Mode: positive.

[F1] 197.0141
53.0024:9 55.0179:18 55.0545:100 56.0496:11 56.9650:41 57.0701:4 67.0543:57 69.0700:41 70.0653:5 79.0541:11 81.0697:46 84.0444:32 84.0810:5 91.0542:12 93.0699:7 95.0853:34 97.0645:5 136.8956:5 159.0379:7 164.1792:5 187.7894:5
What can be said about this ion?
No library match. No confident formula. Eluted at 101 s.

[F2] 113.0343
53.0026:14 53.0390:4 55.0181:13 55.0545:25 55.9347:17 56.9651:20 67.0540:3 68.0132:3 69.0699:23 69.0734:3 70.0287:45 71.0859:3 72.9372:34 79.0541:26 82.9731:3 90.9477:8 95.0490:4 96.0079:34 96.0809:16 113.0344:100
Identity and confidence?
C4H5N2O2+; most likely C4H4N2O2 as [M+H]+. No structure assigned. Eluted at 101 s.

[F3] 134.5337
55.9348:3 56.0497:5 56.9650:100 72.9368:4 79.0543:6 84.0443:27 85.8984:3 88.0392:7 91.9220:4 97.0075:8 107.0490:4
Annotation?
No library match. No confident formula. Eluted at 102 s.

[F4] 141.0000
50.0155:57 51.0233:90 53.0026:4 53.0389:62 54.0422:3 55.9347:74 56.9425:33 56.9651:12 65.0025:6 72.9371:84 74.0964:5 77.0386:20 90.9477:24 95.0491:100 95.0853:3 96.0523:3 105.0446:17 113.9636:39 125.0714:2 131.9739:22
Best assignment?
Ion formula C6H5O2S+; adduct and structure open. Some main peaks are unassigned, so the spectrum may be mixed. Eluted at 102 s.

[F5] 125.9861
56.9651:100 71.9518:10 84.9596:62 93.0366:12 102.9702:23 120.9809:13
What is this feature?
Reads as inorganic or metal-containing ion. (p = 0.80). Eluted at 104 s.

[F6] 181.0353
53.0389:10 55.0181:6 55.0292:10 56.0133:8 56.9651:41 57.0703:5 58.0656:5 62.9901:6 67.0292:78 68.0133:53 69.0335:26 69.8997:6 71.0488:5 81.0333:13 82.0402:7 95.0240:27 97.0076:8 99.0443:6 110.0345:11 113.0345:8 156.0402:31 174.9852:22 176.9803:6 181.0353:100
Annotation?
C6H5N4O3+; most likely C6H4N4O3 as [M+H]+. No structure assigned. (p = 0.83). Eluted at 104 s.
Annotated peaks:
53.0389 = C4H5+
55.0181 = C3H3O+
55.0292 = C2H3N2+
56.0133 = C2H2NO+
67.0292 = C3H3N2+
68.0133 = C3H2NO+
82.0402 = C3H4N3+ (loss of C3HNO3)
95.0240 = C4H3N2O+ (loss of C2H2N2O2)
110.0345 = C4H4N3O+ (loss of C2HNO2)
113.0345 = C4H5N2O2+ (loss of C2N2O)
181.0353 = C6H5N4O3+ precursor
Ranked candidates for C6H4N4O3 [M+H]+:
24% Violapterin, Oc1cnc2c(O)nc(O)nc2n1
6% O=c1cnc2[nH]c(=O)[nH]c(=O)c2[nH]1
3% 3-methylpurine-2,6,8-trione, Cn1c(=O)[nH]c(=O)c2c1=NC(=O)N=2
67% other

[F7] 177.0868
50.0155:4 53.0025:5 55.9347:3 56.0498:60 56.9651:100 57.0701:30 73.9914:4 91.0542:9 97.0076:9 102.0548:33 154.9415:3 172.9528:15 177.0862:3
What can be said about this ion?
Tentative composition C6H13N2O4+. (p = 0.72). Eluted at 105 s.
Annotated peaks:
53.0025 = C3HO+
56.0498 = C3H6N+
57.0701 = C4H9+
102.0548 = C4H8NO2+ (loss of C2H5NO2)
177.0862 = C6H13N2O4+ precursor

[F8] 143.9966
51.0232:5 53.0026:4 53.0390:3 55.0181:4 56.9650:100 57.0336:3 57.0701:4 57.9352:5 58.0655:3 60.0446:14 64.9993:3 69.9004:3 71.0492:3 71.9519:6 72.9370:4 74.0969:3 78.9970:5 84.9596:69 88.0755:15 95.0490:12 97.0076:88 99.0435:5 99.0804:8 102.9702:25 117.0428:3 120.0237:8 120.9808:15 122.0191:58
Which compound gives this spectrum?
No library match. No confident formula. Eluted at 105 s.

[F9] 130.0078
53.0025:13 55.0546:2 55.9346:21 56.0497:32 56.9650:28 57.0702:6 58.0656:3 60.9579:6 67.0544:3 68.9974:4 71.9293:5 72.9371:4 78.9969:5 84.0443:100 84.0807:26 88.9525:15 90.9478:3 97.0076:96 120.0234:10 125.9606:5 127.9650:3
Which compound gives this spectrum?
Reads as inorganic or metal-containing ion. A better scan would help confirm this. (p = 0.78). Eluted at 106 s.

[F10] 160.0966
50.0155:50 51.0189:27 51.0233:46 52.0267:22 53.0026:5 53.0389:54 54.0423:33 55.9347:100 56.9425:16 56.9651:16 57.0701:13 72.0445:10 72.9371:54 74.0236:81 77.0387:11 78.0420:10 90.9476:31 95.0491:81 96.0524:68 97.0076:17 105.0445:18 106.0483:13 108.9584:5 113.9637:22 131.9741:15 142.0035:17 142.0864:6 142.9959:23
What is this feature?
C7H14NO3+; most likely C7H13NO3 as [M+H]+. No structure assigned. Some main peaks are unassigned, so the spectrum may be mixed. Eluted at 107 s.

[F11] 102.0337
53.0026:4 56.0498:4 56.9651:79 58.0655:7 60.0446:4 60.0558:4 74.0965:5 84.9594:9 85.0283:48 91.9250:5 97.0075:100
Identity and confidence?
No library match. No confident formula. Eluted at 107 s.

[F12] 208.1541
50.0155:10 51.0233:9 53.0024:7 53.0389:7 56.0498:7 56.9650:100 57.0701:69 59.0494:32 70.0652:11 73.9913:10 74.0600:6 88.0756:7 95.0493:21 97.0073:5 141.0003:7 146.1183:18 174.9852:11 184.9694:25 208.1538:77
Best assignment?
Tentative composition C9H22NO4+. This spectrum alone may not be enough to confirm it. (p = 0.78). Eluted at 107 s.
Annotated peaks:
50.0155 = C4H2+•
51.0233 = C4H3+
53.0024 = C3HO+
53.0389 = C4H5+
56.0498 = C3H6N+
57.0701 = C4H9+
59.0494 = C3H7O+
70.0652 = C4H8N+
74.0600 = C3H8NO+
88.0756 = C4H10NO+
95.0493 = C6H7O+
146.1183 = C7H16NO2+ (loss of C2H6O2)
208.1538 = C9H22NO4+ precursor

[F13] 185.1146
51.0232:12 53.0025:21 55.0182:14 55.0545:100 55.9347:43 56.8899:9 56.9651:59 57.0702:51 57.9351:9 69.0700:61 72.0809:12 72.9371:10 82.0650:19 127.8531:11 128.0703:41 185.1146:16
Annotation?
Tentative composition C8H18NaO3+. A better scan would help confirm this. (p = 0.70). Eluted at 108 s.
Annotated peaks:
51.0232 = C4H3+
55.0182 = C3H3O+
55.0545 = C4H7+
57.0702 = C4H9+
69.0700 = C5H9+
185.1146 = C8H18NaO3+ precursor

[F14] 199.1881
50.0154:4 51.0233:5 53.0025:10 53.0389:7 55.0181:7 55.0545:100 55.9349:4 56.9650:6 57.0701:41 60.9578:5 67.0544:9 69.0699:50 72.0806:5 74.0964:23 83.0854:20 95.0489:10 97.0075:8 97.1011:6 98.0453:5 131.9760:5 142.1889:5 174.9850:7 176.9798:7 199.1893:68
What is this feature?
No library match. No confident formula. By mass alone: 74.0964 C4H12N+. Eluted at 108 s.

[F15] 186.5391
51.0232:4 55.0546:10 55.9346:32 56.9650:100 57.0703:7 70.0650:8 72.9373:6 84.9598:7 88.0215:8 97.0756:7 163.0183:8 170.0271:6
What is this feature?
Reads as inorganic or metal-containing ion. A better scan would help confirm this. (p = 0.78). Eluted at 108 s.

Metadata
Species: Homo sapiens
Mass spectrometer: Q Exactive
This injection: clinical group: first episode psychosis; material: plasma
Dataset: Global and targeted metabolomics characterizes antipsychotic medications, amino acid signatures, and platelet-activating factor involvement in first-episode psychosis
